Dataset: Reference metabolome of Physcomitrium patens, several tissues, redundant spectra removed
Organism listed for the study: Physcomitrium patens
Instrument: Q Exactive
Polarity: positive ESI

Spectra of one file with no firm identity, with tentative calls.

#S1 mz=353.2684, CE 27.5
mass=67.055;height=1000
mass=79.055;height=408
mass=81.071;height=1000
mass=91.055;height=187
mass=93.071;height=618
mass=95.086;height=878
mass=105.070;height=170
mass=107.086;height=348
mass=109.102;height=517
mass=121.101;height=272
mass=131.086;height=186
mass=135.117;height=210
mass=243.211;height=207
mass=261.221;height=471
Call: Tentatively the lipid MG 18:3 (C21H36O4, [M+H]+). Confidence 0.57.
Annotated peaks: 243.211: C18H27+ | 135.117: C10H15+ | 131.086: C10H11+ | 121.101: C9H13+ | 109.102: C8H13+ | 107.086: C8H11+ | 105.070: C8H9+ | 95.086: C7H11+ | 93.071: C7H9+ | 91.055: C7H7+ | 81.071: C6H9+ | 79.055: C6H7+ | 67.055: C5H7+

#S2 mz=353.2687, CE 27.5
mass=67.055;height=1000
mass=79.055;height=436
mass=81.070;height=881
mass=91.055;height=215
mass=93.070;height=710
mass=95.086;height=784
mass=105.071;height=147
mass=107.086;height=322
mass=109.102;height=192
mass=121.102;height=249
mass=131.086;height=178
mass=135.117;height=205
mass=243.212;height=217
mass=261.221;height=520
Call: Tentatively the lipid MG 18:3 (C21H36O4, [M+H]+). Confidence 0.56.
Annotated peaks: 261.221: C18H29O+ loss of C3H8O3 | 135.117: C10H15+ | 131.086: C10H11+ | 121.102: C9H13+ | 109.102: C8H13+ | 107.086: C8H11+ | 105.071: C8H9+ | 95.086: C7H11+ | 93.070: C7H9+ | 91.055: C7H7+ | 81.070: C6H9+ | 79.055: C6H7+ | 67.055: C5H7+

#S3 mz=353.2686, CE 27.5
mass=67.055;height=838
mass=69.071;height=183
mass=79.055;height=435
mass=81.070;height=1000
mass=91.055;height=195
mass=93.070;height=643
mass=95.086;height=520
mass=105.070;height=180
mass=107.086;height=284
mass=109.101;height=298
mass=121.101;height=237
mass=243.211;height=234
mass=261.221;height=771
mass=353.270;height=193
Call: Tentatively the lipid MG 18:3 (C21H36O4, [M+H]+). Confidence 0.56.
Annotated peaks: 353.270: C21H37O4+ (precursor) | 261.221: C18H29O+ loss of C3H8O3 | 243.211: C18H27+ | 121.101: C9H13+ | 109.101: C8H13+ | 107.086: C8H11+ | 105.070: C8H9+ | 95.086: C7H11+ | 93.070: C7H9+ | 91.055: C7H7+ | 81.070: C6H9+ | 79.055: C6H7+ | 69.071: C5H9+ | 67.055: C5H7+

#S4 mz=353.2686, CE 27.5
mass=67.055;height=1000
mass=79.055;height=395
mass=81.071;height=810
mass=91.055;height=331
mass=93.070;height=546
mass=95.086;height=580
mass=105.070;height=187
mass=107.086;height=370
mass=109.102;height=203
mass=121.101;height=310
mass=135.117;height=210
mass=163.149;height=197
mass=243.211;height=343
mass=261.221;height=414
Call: Tentatively the lipid MG 18:3 (C21H36O4, [M+H]+). Confidence 0.57.
Annotated peaks: 243.211: C18H27+ | 163.149: C12H19+ | 135.117: C10H15+ | 121.101: C9H13+ | 109.102: C8H13+ | 107.086: C8H11+ | 105.070: C8H9+ | 95.086: C7H11+ | 93.070: C7H9+ | 91.055: C7H7+ | 81.071: C6H9+ | 79.055: C6H7+ | 67.055: C5H7+

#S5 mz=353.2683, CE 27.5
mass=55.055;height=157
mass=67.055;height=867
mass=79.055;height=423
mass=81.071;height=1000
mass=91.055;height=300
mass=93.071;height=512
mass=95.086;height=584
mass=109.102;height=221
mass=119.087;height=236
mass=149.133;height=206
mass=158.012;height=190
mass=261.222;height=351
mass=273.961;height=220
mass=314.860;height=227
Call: Likely the lipid MG 18:3 (C21H36O4, [M+H]+). Confidence 0.74.
Annotated peaks: 261.222: C18H29O+ loss of C3H8O3 | 149.133: C11H17+ | 109.102: C8H13+ | 95.086: C7H11+ | 93.071: C7H9+ | 91.055: C7H7+ | 81.071: C6H9+ | 79.055: C6H7+ | 67.055: C5H7+ | 55.055: C4H7+

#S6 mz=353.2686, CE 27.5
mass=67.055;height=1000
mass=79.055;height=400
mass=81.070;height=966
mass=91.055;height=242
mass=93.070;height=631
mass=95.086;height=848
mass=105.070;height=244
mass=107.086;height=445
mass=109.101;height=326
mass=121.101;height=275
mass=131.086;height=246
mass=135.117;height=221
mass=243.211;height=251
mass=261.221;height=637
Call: Tentatively the lipid MG 18:3 (C21H36O4, [M+H]+). Confidence 0.57.
Annotated peaks: 261.221: C18H29O+ loss of C3H8O3 | 243.211: C18H27+ | 135.117: C10H15+ | 131.086: C10H11+ | 121.101: C9H13+ | 109.101: C8H13+ | 107.086: C8H11+ | 105.070: C8H9+ | 95.086: C7H11+ | 93.070: C7H9+ | 91.055: C7H7+ | 81.070: C6H9+ | 79.055: C6H7+ | 67.055: C5H7+

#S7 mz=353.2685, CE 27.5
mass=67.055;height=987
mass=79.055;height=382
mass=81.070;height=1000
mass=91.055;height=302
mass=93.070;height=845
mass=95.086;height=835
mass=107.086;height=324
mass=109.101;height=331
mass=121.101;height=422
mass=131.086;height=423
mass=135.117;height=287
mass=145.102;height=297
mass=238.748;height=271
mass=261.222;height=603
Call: Tentatively the lipid MG 18:3 (C21H36O4, [M+H]+). Confidence 0.53.
Annotated peaks: 261.222: C18H29O+ loss of C3H8O3 | 145.102: C11H13+ | 135.117: C10H15+ | 131.086: C10H11+ | 121.101: C9H13+ | 109.101: C8H13+ | 107.086: C8H11+ | 95.086: C7H11+ | 93.070: C7H9+ | 91.055: C7H7+ | 81.070: C6H9+ | 79.055: C6H7+ | 67.055: C5H7+

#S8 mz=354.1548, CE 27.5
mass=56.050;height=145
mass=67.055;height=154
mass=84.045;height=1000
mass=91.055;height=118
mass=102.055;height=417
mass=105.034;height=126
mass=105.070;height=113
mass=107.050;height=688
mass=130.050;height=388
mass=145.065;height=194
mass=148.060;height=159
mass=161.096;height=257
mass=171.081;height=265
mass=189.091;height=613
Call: Ion C17H24NO7+, likely [M+H]+ of C17H23NO7; structure open. Class: Carboxylic acids and derivatives. Confidence 0.89.
Annotated peaks: 189.091: C12H13O2+ | 171.081: C12H11O+ | 161.096: C11H13O+ | 148.060: C5H10NO4+ | 145.065: C10H9O+ | 130.050: C5H8NO3+ | 107.050: C7H7O+ | 105.070: C8H9+ | 105.034: C7H5O+ | 102.055: C4H8NO2+ | 91.055: C7H7+ | 84.045: C4H6NO+ | 67.055: C5H7+ | 56.050: C3H6N+

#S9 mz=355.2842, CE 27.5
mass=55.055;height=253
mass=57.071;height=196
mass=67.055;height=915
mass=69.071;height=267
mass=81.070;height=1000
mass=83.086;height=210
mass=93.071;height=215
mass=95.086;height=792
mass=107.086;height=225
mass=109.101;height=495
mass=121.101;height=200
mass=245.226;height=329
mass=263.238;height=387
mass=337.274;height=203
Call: Ion C21H39O4+, likely [M+H]+ of C21H38O4; structure open. Confidence 0.95.
Annotated peaks: 337.274: C21H37O3+ loss of H2O | 263.238: C18H31O+ loss of C3H8O3 | 245.226: C18H29+ | 121.101: C9H13+ | 109.101: C8H13+ | 107.086: C8H11+ | 95.086: C7H11+ | 93.071: C7H9+ | 83.086: C6H11+ | 81.070: C6H9+ | 69.071: C5H9+ | 67.055: C5H7+ | 57.071: C4H9+ | 55.055: C4H7+

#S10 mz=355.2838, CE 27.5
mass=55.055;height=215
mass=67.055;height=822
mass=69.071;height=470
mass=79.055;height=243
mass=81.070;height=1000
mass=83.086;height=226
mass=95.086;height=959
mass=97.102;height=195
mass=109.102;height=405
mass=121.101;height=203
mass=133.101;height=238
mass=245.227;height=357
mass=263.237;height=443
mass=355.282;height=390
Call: Composition C21H39O4+; not identified further. Confidence 1.00.
Annotated peaks: 355.282: C21H39O4+ (precursor) | 263.237: C18H31O+ loss of C3H8O3 | 245.227: C18H29+ | 133.101: C10H13+ | 121.101: C9H13+ | 109.102: C8H13+ | 97.102: C7H13+ | 95.086: C7H11+ | 83.086: C6H11+ | 81.070: C6H9+ | 79.055: C6H7+ | 69.071: C5H9+ | 67.055: C5H7+ | 55.055: C4H7+

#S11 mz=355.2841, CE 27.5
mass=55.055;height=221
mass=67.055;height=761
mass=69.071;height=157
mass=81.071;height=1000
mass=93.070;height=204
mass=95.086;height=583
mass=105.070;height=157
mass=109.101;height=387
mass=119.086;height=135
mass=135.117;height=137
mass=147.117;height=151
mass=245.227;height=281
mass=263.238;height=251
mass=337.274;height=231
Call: Ion C21H39O4+, likely [M+H]+ of C21H38O4; structure open. Confidence 0.94.
Annotated peaks: 337.274: C21H37O3+ loss of H2O | 263.238: C18H31O+ loss of C3H8O3 | 245.227: C18H29+ | 147.117: C11H15+ | 135.117: C10H15+ | 119.086: C9H11+ | 109.101: C8H13+ | 105.070: C8H9+ | 95.086: C7H11+ | 93.070: C7H9+ | 81.071: C6H9+ | 69.071: C5H9+ | 67.055: C5H7+ | 55.055: C4H7+

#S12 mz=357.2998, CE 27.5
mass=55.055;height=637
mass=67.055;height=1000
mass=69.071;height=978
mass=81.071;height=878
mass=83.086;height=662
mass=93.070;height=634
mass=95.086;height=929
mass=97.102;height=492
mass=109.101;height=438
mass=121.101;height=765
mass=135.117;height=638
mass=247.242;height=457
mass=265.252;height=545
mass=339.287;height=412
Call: Tentatively the lipid MG 18:1 (C21H40O4, [M+H]+). Confidence 0.51.
Annotated peaks: 247.242: C18H31+ | 135.117: C10H15+ | 121.101: C9H13+ | 109.101: C8H13+ | 97.102: C7H13+ | 95.086: C7H11+ | 93.070: C7H9+ | 83.086: C6H11+ | 81.071: C6H9+ | 69.071: C5H9+ | 67.055: C5H7+ | 55.055: C4H7+

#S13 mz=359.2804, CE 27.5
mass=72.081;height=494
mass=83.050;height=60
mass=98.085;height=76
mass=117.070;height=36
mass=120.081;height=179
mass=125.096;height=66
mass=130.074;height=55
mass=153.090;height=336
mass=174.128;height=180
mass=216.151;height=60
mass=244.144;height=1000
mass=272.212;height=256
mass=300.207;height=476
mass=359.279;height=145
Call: Mass differences fit C3H9N to 300.207. Low-mass fragments fit 174.128 C12H16N+, 120.081 C8H10N+. Often a marker: 120.081 (phenylalanine immonium); isomers are possible.

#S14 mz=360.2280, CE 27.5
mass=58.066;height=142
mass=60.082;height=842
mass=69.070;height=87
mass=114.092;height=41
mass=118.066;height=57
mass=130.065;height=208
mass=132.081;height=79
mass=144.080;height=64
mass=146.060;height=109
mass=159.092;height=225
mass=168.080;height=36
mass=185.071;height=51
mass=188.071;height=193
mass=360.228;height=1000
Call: Ion C20H30N3O3+, likely [M]+ of C20H30N3O3; structure open. Class: Carboxylic acids and derivatives. Confidence 0.73.
Annotated peaks: 360.228: C20H30N3O3+ (precursor) | 188.071: C11H10NO2+ | 185.071: C11H9N2O+ | 159.092: C10H11N2+ | 146.060: C9H8NO+ | 144.080: C10H10N+ | 132.081: C9H10N+ | 130.065: C9H8N+ | 118.066: C8H8N+ | 114.092: C6H12NO+ | 69.070: C5H9+ | 60.082: C3H10N+ | 58.066: C3H8N+

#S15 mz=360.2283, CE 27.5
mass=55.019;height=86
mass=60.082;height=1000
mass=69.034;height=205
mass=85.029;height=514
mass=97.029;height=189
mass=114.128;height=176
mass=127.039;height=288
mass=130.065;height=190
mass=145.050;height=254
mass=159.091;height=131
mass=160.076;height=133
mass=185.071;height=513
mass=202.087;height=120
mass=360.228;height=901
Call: Low-mass fragments fit 145.050 C6H9O4+, 130.065 C9H8N+, 127.039 C6H7O3+, 114.128 C7H16N+, 97.029 C5H5O2+, 85.029 C4H5O2+. Often a marker: 130.065 (indole methylene), 85.029 (the acylcarnitine marker); isomers are possible.

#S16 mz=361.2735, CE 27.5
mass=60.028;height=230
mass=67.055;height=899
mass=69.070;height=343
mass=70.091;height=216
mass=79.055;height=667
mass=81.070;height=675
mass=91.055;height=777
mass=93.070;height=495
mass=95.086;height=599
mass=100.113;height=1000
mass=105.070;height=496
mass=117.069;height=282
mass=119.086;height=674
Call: Composition C23H37O3+; not identified further. Confidence 1.00.
Annotated peaks: 119.086: C9H11+ | 117.069: C9H9+ | 105.070: C8H9+ | 95.086: C7H11+ | 93.070: C7H9+ | 91.055: C7H7+ | 81.070: C6H9+ | 79.055: C6H7+ | 69.070: C5H9+ | 67.055: C5H7+

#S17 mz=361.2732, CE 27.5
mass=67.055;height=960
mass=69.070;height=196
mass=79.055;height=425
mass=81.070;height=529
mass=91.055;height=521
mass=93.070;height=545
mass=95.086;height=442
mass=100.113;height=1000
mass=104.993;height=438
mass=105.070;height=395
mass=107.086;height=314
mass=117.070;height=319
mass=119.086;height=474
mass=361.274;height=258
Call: Composition C23H37O3+; not identified further. Confidence 1.00.
Annotated peaks: 361.274: C23H37O3+ (precursor) | 119.086: C9H11+ | 117.070: C9H9+ | 107.086: C8H11+ | 105.070: C8H9+ | 95.086: C7H11+ | 93.070: C7H9+ | 91.055: C7H7+ | 81.070: C6H9+ | 79.055: C6H7+ | 69.070: C5H9+ | 67.055: C5H7+

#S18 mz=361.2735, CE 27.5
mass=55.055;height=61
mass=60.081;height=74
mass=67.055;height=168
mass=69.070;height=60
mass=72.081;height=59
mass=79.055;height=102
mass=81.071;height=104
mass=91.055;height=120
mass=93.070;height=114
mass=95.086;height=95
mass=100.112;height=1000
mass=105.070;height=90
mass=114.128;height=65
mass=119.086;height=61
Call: Composition C23H37O3+; not identified further. Much of the strong signal is not assigned to this ion.

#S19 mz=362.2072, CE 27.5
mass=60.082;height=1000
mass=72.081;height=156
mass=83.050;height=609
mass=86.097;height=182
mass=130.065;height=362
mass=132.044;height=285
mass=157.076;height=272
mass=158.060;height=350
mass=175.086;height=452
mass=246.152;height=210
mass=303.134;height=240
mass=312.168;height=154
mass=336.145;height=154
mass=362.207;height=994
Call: Tentative composition C19H28N3O4+. Confidence 0.65.
Annotated peaks: 362.207: C19H28N3O4+ (precursor) | 303.134: C16H19N2O4+ loss of C3H9N | 175.086: C10H11N2O+ | 158.060: C10H8NO+ | 157.076: C10H9N2+ | 132.044: C8H6NO+ | 130.065: C9H8N+ | 86.097: C5H12N+ | 83.050: C5H7O+ | 72.081: C4H10N+ | 60.082: C3H10N+

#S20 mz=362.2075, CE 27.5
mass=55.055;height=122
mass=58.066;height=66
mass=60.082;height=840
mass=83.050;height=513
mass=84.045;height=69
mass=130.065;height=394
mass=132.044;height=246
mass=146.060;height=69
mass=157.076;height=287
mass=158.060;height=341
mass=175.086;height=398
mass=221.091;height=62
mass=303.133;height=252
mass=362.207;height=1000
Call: Tentative composition C19H28N3O4+. Confidence 0.65.
Annotated peaks: 362.207: C19H28N3O4+ (precursor) | 175.086: C10H11N2O+ | 158.060: C10H8NO+ | 157.076: C10H9N2+ | 146.060: C9H8NO+ | 132.044: C8H6NO+ | 130.065: C9H8N+ | 84.045: C4H6NO+ | 83.050: C5H7O+ | 60.082: C3H10N+ | 58.066: C3H8N+ | 55.055: C4H7+

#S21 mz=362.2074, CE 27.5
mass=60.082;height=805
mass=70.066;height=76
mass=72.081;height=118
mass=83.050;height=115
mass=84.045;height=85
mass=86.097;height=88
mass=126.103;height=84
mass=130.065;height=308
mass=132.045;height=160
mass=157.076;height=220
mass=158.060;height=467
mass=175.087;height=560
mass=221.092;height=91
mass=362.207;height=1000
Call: Tentative composition C19H28N3O4+. Confidence 0.65.
Annotated peaks: 362.207: C19H28N3O4+ (precursor) | 221.092: C11H13N2O3+ | 175.087: C10H11N2O+ | 158.060: C10H8NO+ | 157.076: C10H9N2+ | 132.045: C8H6NO+ | 130.065: C9H8N+ | 126.103: C6H12N3+ | 86.097: C5H12N+ | 84.045: C4H6NO+ | 83.050: C5H7O+ | 72.081: C4H10N+ | 70.066: C4H8N+ | 60.082: C3H10N+

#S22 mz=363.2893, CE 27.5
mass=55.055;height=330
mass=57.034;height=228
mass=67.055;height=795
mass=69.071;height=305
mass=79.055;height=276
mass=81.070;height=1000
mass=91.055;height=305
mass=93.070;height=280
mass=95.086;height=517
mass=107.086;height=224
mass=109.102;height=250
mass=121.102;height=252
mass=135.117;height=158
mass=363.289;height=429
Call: Ion C23H39O3+, likely [M+H-H2O]+ of C23H40O4; structure open. Confidence 0.75.
Annotated peaks: 363.289: C23H39O3+ (precursor) | 135.117: C10H15+ | 121.102: C9H13+ | 109.102: C8H13+ | 107.086: C8H11+ | 95.086: C7H11+ | 93.070: C7H9+ | 91.055: C7H7+ | 81.070: C6H9+ | 79.055: C6H7+ | 69.071: C5H9+ | 67.055: C5H7+ | 57.034: C3H5O+ | 55.055: C4H7+

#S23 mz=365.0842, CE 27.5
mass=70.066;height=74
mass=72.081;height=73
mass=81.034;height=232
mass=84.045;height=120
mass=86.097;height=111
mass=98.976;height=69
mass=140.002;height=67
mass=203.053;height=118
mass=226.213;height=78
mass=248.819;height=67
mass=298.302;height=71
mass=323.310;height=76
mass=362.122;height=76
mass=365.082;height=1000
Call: Low-mass fragments fit 86.097 C5H12N+, 84.045 C4H6NO+, 81.034 C5H5O+, 72.081 C4H10N+, 70.066 C4H8N+. Often a marker: 86.097 (leucine or isoleucine immonium), 84.045 (glutamate or glutamine fragment), 70.066 (proline immonium); isomers are possible.

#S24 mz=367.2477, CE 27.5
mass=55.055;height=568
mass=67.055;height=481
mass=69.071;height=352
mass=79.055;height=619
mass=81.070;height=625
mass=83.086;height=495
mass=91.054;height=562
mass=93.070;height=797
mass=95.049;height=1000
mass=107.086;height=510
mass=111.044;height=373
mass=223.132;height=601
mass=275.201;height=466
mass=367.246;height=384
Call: Tentative composition C21H35O5+. Confidence 0.81.
Annotated peaks: 367.246: C21H35O5+ (precursor) | 275.201: C18H27O2+ loss of C3H8O3 | 111.044: C6H7O2+ | 107.086: C8H11+ | 95.049: C6H7O+ | 93.070: C7H9+ | 91.054: C7H7+ | 83.086: C6H11+ | 81.070: C6H9+ | 79.055: C6H7+ | 69.071: C5H9+ | 67.055: C5H7+ | 55.055: C4H7+

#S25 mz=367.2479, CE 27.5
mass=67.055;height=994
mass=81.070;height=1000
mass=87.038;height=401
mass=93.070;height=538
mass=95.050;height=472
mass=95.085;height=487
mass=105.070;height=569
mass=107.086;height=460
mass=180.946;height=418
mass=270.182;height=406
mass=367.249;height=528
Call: Tentative composition C21H35O5+. Confidence 0.70.
Annotated peaks: 367.249: C21H35O5+ (precursor) | 107.086: C8H11+ | 105.070: C8H9+ | 95.085: C7H11+ | 95.050: C6H7O+ | 93.070: C7H9+ | 81.070: C6H9+ | 67.055: C5H7+

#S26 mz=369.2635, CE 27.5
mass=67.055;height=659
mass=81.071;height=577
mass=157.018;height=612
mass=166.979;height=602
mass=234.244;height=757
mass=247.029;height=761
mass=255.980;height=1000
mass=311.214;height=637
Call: Ion C21H37O5+, likely [M+H]+ of C21H36O5; structure open. Much of the strong signal is not assigned to this ion.

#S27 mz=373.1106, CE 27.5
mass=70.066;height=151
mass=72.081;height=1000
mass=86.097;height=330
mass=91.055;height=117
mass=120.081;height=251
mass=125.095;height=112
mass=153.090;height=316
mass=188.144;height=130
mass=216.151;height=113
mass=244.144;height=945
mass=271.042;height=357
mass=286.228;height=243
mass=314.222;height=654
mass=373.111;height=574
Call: Low-mass fragments fit 120.081 C8H10N+, 86.097 C5H12N+. Often a marker: 120.081 (phenylalanine immonium), 86.097 (leucine or isoleucine immonium); isomers are possible.

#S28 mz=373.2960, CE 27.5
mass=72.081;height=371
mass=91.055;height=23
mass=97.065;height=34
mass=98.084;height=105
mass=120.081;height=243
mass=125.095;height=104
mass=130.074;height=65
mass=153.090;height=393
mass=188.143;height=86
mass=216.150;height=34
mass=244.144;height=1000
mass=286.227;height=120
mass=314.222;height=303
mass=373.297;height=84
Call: Tentative composition C22H37N4O+. Confidence 0.51.
Annotated peaks: 373.297: C22H37N4O+ (precursor) | 244.144: C14H18N3O+ | 153.090: C7H11N3O+• | 120.081: C8H10N+ | 72.081: C4H10N+

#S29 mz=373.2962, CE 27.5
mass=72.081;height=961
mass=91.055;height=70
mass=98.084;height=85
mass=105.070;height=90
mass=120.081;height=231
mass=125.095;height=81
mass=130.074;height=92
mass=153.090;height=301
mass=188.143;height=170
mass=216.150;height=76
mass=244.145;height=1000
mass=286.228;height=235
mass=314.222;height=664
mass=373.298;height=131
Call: Tentative composition C22H37N4O+. Confidence 0.51.
Annotated peaks: 373.298: C22H37N4O+ (precursor) | 286.228: C18H28N3+ loss of C4H9NO | 244.145: C14H18N3O+ | 216.150: C13H18N3+ | 188.143: C13H18N+ | 153.090: C7H11N3O+• | 120.081: C8H10N+ | 105.070: C8H9+ | 91.055: C7H7+ | 72.081: C4H10N+
